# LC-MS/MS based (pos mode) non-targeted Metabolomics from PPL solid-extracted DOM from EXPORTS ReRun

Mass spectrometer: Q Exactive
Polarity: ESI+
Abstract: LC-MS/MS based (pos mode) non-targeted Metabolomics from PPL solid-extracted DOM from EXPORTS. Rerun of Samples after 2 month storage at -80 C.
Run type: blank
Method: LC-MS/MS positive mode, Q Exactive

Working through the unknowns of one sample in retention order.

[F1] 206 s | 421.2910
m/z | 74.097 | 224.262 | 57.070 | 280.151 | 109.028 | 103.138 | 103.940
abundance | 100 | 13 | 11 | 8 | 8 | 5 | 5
Formula candidates: C20H41N2O7+ 0.24. Fragments with one fitting formula: 74.097 C4H12N+, 57.070 C4H9+.

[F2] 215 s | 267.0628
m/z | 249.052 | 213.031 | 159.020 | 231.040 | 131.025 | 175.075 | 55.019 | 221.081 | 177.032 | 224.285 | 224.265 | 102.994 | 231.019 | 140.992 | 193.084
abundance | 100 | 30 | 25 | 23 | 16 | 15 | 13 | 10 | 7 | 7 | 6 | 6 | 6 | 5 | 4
Ion formula probably C9H16O7P+.

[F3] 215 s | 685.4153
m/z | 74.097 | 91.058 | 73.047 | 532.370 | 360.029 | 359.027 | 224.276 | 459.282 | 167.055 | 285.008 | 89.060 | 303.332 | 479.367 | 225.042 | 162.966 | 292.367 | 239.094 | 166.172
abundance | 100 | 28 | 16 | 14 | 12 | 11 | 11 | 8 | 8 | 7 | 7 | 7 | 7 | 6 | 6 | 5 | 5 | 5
Fragments with one fitting formula: 89.060 C4H9O2+, 74.097 C4H12N+.
